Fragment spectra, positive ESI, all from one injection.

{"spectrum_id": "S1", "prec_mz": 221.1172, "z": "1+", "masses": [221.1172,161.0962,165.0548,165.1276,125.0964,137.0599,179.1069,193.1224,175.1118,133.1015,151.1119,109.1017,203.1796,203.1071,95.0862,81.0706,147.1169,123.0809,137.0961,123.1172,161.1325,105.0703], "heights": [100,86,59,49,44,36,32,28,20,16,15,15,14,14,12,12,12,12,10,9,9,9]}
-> Ion formula C13H17O3+; adduct and structure open. A better scan would help confirm this. tR 633 s.
Fragment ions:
  221.1172: C13H17O3+ precursor
  203.1071: C13H15O2+ (loss of H2O)
  193.1224: C12H17O2+ (loss of CO)
  179.1069: C11H15O2+ (loss of C2H2O)
  175.1118: C12H15O+ (loss of CH2O2)
  165.1276: C11H17O+ (loss of C2O2)
  165.0548: C9H9O3+ (loss of C4H8)
  161.0962: C11H13O+ (loss of C2H4O2)
  151.1119: C10H15O+ (loss of C3H2O2)
  147.1169: C11H15+ (loss of C2H2O3)
  137.0961: C9H13O+ (loss of C4H4O2)
  137.0599: C8H9O2+ (loss of C5H8O)
  133.1015: C10H13+ (loss of C3H4O3)
  125.0964: C8H13O+ (loss of C5H4O2)
  123.1172: C9H15+ (loss of C4H2O3)
  123.0809: C8H11O+ (loss of C5H6O2)
  109.1017: C8H13+ (loss of C5H4O3)
  105.0703: C8H9+ (loss of C5H8O3)
  95.0862: C7H11+ (loss of C6H6O3)
  81.0706: C6H9+ (loss of C7H8O3)

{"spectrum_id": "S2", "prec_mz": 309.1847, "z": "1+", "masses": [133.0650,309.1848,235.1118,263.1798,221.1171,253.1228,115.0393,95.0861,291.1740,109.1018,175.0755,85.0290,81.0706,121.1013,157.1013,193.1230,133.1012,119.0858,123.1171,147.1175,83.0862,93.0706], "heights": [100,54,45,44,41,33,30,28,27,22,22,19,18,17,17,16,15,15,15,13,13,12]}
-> Likely formula C21H24O2 ([M+H]+, ion C21H25O2+). tR 641 s.
Fragment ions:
  309.1848: C21H25O2+ precursor
  263.1798: C20H23+ (loss of CH2O2)
  253.1228: C17H17O2+ (loss of C4H8)
  235.1118: C17H15O+ (loss of C4H10O)
  193.1230: C12H17O2+ (loss of C9H8)
  175.0755: C11H11O2+ (loss of C10H14)
  157.1013: C12H13+ (loss of C9H12O2)
  147.1175: C11H15+ (loss of C10H10O2)
  133.1012: C10H13+ (loss of C11H12O2)
  133.0650: C9H9O+ (loss of C12H16O)
  123.1171: C9H15+ (loss of C12H10O2)
  121.1013: C9H13+ (loss of C12H12O2)
  119.0858: C9H11+ (loss of C12H14O2)
  109.1018: C8H13+
  95.0861: C7H11+
  93.0706: C7H9+
  85.0290: C4H5O2+
  83.0862: C6H11+
  81.0706: C6H9+

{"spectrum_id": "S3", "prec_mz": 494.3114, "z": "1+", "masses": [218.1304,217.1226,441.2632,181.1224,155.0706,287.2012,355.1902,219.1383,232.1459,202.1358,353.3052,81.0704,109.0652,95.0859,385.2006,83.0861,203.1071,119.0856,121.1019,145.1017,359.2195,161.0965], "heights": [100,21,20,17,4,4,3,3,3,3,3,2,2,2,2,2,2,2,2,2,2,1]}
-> Likely formula C27H40O7 ([M+NH4]+, ion C27H44NO7+). tR 630 s.
Fragment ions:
  218.1304: C14H18O2+•
  217.1226: C14H17O2+
  181.1224: C11H17O2+
  155.0706: C8H11O3+

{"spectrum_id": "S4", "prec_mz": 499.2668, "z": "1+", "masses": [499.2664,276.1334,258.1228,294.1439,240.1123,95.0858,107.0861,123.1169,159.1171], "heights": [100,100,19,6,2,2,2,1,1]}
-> Ion formula probably C27H40NaO7+. A better scan would help confirm this. tR 630 s.
Fragment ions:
  499.2664: C27H40NaO7+ precursor
  276.1334: C14H21NaO4+•
  258.1228: C14H19NaO3+•

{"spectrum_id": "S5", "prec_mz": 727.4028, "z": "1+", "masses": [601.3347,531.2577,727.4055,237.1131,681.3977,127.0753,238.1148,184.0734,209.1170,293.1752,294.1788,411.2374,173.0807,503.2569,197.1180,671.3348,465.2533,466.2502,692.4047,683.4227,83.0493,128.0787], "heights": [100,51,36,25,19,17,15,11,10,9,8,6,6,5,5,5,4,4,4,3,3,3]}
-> Likely formula C39H60O11 ([M+Na]+, ion C39H60NaO11+). A better scan would help confirm this. tR 645 s.
Fragment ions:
  727.4055: C39H60NaO11+ precursor
  681.3977: C38H58NaO9+ (loss of CH2O2)
  531.2577: C27H40NaO9+ (loss of C12H20O2)
  411.2374: C20H36NaO7+
  293.1752: C17H25O4+
  237.1131: C13H17O4+
  209.1170: C12H17O3+
  197.1180: C11H17O3+
  184.0734: C9H12O4+•
  173.0807: C8H13O4+
  127.0753: C7H11O2+

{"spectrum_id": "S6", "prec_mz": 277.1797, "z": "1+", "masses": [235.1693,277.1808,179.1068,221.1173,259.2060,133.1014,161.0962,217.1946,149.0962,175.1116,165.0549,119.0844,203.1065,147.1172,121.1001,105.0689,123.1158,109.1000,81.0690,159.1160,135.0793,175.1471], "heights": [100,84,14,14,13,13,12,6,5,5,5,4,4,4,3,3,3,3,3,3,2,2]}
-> Likely formula C17H24O3 ([M+H]+, ion C17H25O3+). tR 641 s.
Fragment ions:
  277.1808: C17H25O3+ precursor
  235.1693: C15H23O2+ (loss of C2H2O)
  221.1173: C13H17O3+ (loss of C4H8)
  179.1068: C11H15O2+ (loss of C6H10O)
  175.1116: C12H15O+ (loss of C5H10O2)
  165.0549: C9H9O3+ (loss of C8H16)
  161.0962: C11H13O+ (loss of C6H12O2)
  149.0962: C10H13O+ (loss of C7H12O2)
  133.1014: C10H13+ (loss of C7H12O3)

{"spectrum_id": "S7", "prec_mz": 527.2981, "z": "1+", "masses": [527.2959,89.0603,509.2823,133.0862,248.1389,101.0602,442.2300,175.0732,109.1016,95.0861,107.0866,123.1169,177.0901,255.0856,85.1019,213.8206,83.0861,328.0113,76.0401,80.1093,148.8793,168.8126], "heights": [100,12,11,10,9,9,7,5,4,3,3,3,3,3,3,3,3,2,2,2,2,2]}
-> Small ions: 133.0862 C6H13O3+, 123.1169 C9H15+, 109.1016 C8H13+, 101.0602 C5H9O2+, 95.0861 C7H11+, 89.0603 C4H9O2+, 85.1019 C6H13+, 83.0861 C6H11+. Formula: undetermined. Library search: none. tR 648 s.

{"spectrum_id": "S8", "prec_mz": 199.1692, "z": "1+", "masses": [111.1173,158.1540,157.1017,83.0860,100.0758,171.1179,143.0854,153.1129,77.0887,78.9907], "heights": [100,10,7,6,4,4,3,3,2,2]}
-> Likely formula C12H22O2 ([M+H]+, ion C12H23O2+). A better scan would help confirm this. tR 649 s.
Fragment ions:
  111.1173: C8H15+ (loss of C4H8O2)
  83.0860: C6H11+ (loss of C6H12O2)

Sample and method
Source given for the study: environmental samples
MS platform: Q Exactive
Preparation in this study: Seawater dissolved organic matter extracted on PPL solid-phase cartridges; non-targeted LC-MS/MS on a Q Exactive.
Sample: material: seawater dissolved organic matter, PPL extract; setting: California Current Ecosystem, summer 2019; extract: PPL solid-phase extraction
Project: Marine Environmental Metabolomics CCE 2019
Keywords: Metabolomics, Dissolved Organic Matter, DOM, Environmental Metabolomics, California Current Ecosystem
